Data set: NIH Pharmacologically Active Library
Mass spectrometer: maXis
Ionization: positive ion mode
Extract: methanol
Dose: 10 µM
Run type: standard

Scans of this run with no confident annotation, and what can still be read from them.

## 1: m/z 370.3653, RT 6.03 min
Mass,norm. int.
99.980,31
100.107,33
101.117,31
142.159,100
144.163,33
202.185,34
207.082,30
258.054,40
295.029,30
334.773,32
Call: Ion formula probably C23H48NO2+. This scan alone may not settle the call. Much of the strong signal is not assigned to this ion.

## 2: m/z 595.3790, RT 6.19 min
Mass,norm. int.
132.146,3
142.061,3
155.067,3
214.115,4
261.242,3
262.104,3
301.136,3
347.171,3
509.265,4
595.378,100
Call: Ion formula probably C33H55O9+. This scan alone may not settle the call.

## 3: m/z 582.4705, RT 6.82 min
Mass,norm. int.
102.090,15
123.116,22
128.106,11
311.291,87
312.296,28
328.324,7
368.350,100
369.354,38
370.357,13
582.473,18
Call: Ion formula probably C34H64NO6+. This scan alone may not settle the call.
Fragment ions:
  102.090: C5H12NO+
  123.116: C9H15+
  128.106: C7H14NO+
  311.291: C20H39O2+
  328.324: C20H42NO2+
  368.350: C23H46NO2+
  582.473: precursor

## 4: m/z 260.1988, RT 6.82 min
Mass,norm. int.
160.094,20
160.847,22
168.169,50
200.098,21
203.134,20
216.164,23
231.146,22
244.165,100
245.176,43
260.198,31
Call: Ion formula probably C17H26NO+. This scan alone may not settle the call. Much of the strong signal is not assigned to this ion.

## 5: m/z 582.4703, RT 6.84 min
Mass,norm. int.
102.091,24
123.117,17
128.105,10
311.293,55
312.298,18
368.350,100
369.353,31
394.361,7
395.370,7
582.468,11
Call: Ion formula probably C34H64NO6+. This scan alone may not settle the call.
Fragment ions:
  102.091: C5H12NO+
  123.117: C9H15+
  311.293: C20H39O2+
  368.350: C23H46NO2+
  582.468: precursor

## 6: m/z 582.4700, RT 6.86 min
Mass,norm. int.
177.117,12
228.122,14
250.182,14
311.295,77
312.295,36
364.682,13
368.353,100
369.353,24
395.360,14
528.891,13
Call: Ion formula probably C34H64NO6+. This scan alone may not settle the call.
Fragment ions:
  228.122: C11H18NO4+
  311.295: C20H39O2+
  368.353: C23H46NO2+

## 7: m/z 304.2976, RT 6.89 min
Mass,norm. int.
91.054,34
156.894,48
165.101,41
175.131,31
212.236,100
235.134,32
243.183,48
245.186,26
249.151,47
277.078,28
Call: [M]+ of C21H38N; a weak lead is Benzododecinium, CCCCCCCCCCCC[N+](C)(C)Cc1ccccc1 or something close to it. Much of the strong signal is not assigned to this ion.

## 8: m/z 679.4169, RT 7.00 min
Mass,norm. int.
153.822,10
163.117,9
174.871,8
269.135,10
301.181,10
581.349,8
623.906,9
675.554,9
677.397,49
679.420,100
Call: Ion formula probably C39H60NaO8+. This ion alone may not settle the call.

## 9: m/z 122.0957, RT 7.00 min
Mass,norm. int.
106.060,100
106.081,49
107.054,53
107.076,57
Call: Composition C8H12N+; not identified further. Much of the strong signal is not assigned to this ion.

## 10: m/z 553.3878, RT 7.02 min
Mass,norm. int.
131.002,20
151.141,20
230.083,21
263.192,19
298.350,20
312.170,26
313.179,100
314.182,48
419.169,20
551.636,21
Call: Ion formula probably C33H54NaO5+. This scan alone may not settle the call.

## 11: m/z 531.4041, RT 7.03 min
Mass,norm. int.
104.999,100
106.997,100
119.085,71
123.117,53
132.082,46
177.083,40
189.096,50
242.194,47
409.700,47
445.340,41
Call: Ion formula probably C30H59O5S+. This scan alone may not settle the call.

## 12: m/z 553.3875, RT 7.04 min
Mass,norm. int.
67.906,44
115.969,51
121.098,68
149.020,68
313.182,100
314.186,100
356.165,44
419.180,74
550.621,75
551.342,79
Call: Ion formula probably C33H54NaO5+. This scan alone may not settle the call.

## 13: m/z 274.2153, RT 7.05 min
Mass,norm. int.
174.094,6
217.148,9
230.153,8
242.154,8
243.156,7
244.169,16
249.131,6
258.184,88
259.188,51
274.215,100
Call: Likely formula C18H27NO ([M+H]+, ion C18H28NO+).
Chance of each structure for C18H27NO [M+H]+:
  5,7-ditert-butyl-2-propan-2-yl-1,3-benzoxazole, CC(C)c1nc2cc(C(C)(C)C)cc(C(C)(C)C)c2o1: 0.28
  CC(C)(C)c1cc(C2=NCCC2)cc(C(C)(C)C)c1O (in silico): 0.13
  4,7-ditert-butyl-5-propan-2-ylfuro[2,3-c]pyridine, CC(C)c1nc(C(C)(C)C)c2occc2c1C(C)(C)C: 0.03
  not listed: 0.56
Fragment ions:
  230.153: C15H20NO+ (C3H8 lost)
  244.169: C16H22NO+ (C2H6 lost)
  258.184: C17H24NO+ (CH4 lost)
  274.215: precursor

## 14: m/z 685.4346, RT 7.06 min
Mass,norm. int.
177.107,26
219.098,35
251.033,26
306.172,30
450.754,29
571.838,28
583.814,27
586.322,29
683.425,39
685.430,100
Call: Ion formula probably C42H63NaO4P+. This ion alone may not settle the call.

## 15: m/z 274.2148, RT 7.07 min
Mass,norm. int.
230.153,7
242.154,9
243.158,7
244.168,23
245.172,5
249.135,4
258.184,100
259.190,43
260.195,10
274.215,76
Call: Likely formula C18H27NO ([M+H]+, ion C18H28NO+).
Chance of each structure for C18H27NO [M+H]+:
  5,7-ditert-butyl-2-propan-2-yl-1,3-benzoxazole, CC(C)c1nc2cc(C(C)(C)C)cc(C(C)(C)C)c2o1: 0.28
  CC(C)(C)c1cc(C2=NCCC2)cc(C(C)(C)C)c1O (in silico): 0.13
  4,7-ditert-butyl-5-propan-2-ylfuro[2,3-c]pyridine, CC(C)c1nc(C(C)(C)C)c2occc2c1C(C)(C)C: 0.03
  not listed: 0.56
Fragment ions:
  230.153: C15H20NO+ (C3H8 lost)
  244.168: C16H22NO+ (C2H6 lost)
  258.184: C17H24NO+ (CH4 lost)
  274.215: precursor

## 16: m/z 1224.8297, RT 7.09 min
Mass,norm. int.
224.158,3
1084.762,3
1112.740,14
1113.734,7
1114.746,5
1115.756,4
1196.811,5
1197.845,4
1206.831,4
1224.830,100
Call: Likely formula C62H111N11O12 ([M+Na]+, ion C62H111N11NaO12+). Class: Peptidomimetics.
Chance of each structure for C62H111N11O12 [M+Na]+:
  CC=CCC(C)C(O)C1C(=O)NC(CC)C(=O)N(C)CC(=O)N(C)C(C(C)CC)C(=O)NC(C(C)C)C(=O)N(C)C(CC(C)C)C(=O)NC(C)C(=O)NC(C)C(=O)N(C)C(CC(C)C)C(=O)N(C)C(CC(C)C)C(=O)N(C)C(C(C)C)C(=O)N1C: 0.06
  CC=CCC(C)C(O)C1C(=O)NC(CCC)C(=O)N(C)CC(=O)N(C)C(CC(C)C)C(=O)NC(C(C)C)C(=O)N(C)C(CC(C)C)C(=O)NC(C)C(=O)NC(C)C(=O)N(C)C(CC(C)C)C(=O)NC(CC(C)C)C(=O)N(C)C(C(C)C)C(=O)N1C: 0.03
  CC=CCC(C)C(O)C1C(=O)NC(C(C)C)C(=O)N(C)CC(=O)N(C)C(CC(C)C)C(=O)NC(C(C)C)C(=O)N(C)C(CC(C)C)C(=O)NC(C)C(=O)NC(C)C(=O)N(C)C(CC(C)C)C(=O)NC(CC(C)C)C(=O)N(C)C(C(C)C)C(=O)N1C: 0.03
  not listed: 0.88
Fragment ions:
  1206.831: C62H109N11NaO11+ (H2O lost)
  1224.830: precursor

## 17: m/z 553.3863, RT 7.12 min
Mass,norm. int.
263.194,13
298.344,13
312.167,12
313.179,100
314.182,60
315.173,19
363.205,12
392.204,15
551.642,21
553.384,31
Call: [M+Na]+ of C33H54O5; a weak lead is vitamin e succinate, Cc1c(C)c2c(c(C)c1OC(=O)CCC(=O)O)CCC(C)(CCCC(C)CCCC(C)CCCC(C)C)O2 or something close to it. This scan alone may not settle the call.
Chance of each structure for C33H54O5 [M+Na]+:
  vitamin e succinate, Cc1c(C)c2c(c(C)c1OC(=O)CCC(=O)O)CCC(C)(CCCC(C)CCCC(C)CCCC(C)C)O2: 0.56
  not listed: 0.44

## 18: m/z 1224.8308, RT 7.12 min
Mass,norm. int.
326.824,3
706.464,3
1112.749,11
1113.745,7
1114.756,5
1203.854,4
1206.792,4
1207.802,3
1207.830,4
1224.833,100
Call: Likely formula C62H111N11O12 ([M+Na]+, ion C62H111N11NaO12+). Class: Peptidomimetics.
Chance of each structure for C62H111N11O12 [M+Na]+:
  CC=CCC(C)C(O)C1C(=O)NC(CC)C(=O)N(C)CC(=O)N(C)C(C(C)CC)C(=O)NC(C(C)C)C(=O)N(C)C(CC(C)C)C(=O)NC(C)C(=O)NC(C)C(=O)N(C)C(CC(C)C)C(=O)N(C)C(CC(C)C)C(=O)N(C)C(C(C)C)C(=O)N1C: 0.08
  CC=CCC(C)C(O)C1C(=O)NC(CCC)C(=O)N(C)CC(=O)N(C)C(CC(C)C)C(=O)NC(C(C)C)C(=O)N(C)C(CC(C)C)C(=O)NC(C)C(=O)NC(C)C(=O)N(C)C(CC(C)C)C(=O)NC(CC(C)C)C(=O)N(C)C(C(C)C)C(=O)N1C: 0.04
  CC=CCC(C)C(O)C1C(=O)NC(C(C)C)C(=O)N(C)CC(=O)N(C)C(CC(C)C)C(=O)NC(C(C)C)C(=O)N(C)C(CC(C)C)C(=O)NC(C)C(=O)NC(C)C(=O)N(C)C(CC(C)C)C(=O)NC(CC(C)C)C(=O)N(C)C(C(C)C)C(=O)N1C: 0.04
  CC=CCC(C)C(O)C1NC(=O)C(C(C)C)N(C)C(=O)C(CC(C)C)N(C)C(=O)C(CC(C)C)N(C)C(=O)C(C)NC(=O)C(C)NC(=O)C(CC(C)C)N(C)C(=O)C(C(C)C)NC(=O)C(CC(C)C)N(C)C(=O)CN(C)C(=O)C(C(C)C)NC1=O: 0.04
  not listed: 0.80
Fragment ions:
  1207.802: C62H108N10NaO12+ (NH3 lost)
  1224.833: precursor

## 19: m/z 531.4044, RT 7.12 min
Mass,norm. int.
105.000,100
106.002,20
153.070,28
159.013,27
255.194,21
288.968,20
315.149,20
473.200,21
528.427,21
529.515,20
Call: Ion formula probably C30H59O5S+. This scan alone may not settle the call. Much of the strong signal is not assigned to this ion.

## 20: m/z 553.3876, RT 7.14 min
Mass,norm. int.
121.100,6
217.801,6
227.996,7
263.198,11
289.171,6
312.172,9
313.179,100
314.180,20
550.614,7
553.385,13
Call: [M+Na]+ of C33H54O5; a weak lead is vitamin e succinate, Cc1c(C)c2c(c(C)c1OC(=O)CCC(=O)O)CCC(C)(CCCC(C)CCCC(C)CCCC(C)C)O2 or something close to it.
Chance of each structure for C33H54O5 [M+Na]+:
  vitamin e succinate, Cc1c(C)c2c(c(C)c1OC(=O)CCC(=O)O)CCC(C)(CCCC(C)CCCC(C)CCCC(C)C)O2: 0.59
  not listed: 0.41

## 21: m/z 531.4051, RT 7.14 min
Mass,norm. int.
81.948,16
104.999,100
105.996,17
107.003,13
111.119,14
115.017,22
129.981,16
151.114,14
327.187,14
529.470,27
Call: Likely Didodecyl 3,3'-sulphinylbispropionate, CCCCCCCCCCCCOC(=O)CC[S+]([O-])CCC(=O)OCCCCCCCCCCCC or a close isomer (C30H58O5S, [M+H]+). Much of the strong signal is not assigned to this ion.

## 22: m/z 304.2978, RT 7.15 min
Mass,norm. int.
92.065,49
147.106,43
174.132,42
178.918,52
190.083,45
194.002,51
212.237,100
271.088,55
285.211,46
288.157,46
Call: Ion formula probably C21H38N+. This scan alone may not settle the call. Much of the strong signal is not assigned to this ion.

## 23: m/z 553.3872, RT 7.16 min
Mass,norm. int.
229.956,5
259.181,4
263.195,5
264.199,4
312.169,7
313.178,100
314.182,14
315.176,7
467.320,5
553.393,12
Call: [M+Na]+ of C33H54O5; a weak lead is vitamin e succinate, Cc1c(C)c2c(c(C)c1OC(=O)CCC(=O)O)CCC(C)(CCCC(C)CCCC(C)CCCC(C)C)O2 or something close to it.
Chance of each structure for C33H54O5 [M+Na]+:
  vitamin e succinate, Cc1c(C)c2c(c(C)c1OC(=O)CCC(=O)O)CCC(C)(CCCC(C)CCCC(C)CCCC(C)C)O2: 0.61
  not listed: 0.39
Fragment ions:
  263.195: C15H28NaO2+

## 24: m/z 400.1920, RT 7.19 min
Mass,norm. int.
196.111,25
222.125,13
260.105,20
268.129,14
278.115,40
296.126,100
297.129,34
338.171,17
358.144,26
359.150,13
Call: Reads as metal adduct ion.

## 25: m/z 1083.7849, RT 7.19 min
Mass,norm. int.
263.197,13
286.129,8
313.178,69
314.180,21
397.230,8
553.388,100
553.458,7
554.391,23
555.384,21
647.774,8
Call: Ion formula probably C66H108NaO10+. This ion alone may not settle the call. Much of the strong signal is not assigned to this ion.

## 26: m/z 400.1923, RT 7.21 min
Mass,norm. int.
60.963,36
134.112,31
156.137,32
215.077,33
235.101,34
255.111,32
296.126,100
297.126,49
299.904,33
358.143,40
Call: [M+H]+ of C23H29NO3S, probably CCCOC(=O)c1c(-c2ccccc2)nc(CC)c(C(=O)SCC)c1CCC. This scan alone may not settle the call.
Chance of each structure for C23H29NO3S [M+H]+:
  CCCOC(=O)c1c(-c2ccccc2)nc(CC)c(C(=O)SCC)c1CCC: 0.86
  not listed: 0.14
Fragment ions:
  156.137: C9H18NO+
  296.126: C18H18NO3+
  358.143: C20H24NO3S+ (C3H6 lost)

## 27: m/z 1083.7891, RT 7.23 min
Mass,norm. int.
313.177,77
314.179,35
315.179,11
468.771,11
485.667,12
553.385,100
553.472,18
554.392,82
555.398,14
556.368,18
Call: Ion formula probably C66H108NaO10+. This ion alone may not settle the call. Much of the strong signal is not assigned to this ion.

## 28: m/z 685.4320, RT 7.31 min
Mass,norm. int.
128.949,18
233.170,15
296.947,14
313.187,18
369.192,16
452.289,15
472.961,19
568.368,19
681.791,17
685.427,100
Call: Ion formula probably C42H63NaO4P+. This ion alone may not settle the call.

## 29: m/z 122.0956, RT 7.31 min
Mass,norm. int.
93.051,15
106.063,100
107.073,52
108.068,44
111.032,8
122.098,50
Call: [M+H]+ of C8H11N; best candidate, uncertain: N,N-Dimethylaniline, CN(C)c1ccccc1.
Chance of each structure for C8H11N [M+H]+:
  N,N-Dimethylaniline, CN(C)c1ccccc1: 0.66
  not listed: 0.34
Fragment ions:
  106.063: C7H8N+ (CH4 lost)
  122.098: precursor

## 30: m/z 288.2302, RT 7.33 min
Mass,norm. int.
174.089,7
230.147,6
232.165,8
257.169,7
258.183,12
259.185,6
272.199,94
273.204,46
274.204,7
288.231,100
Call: Ion formula probably C19H30NO+. This scan alone may not settle the call.
Fragment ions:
  258.183: C17H24NO+ (C2H6 lost)
  272.199: C18H26NO+ (CH4 lost)
  288.231: precursor
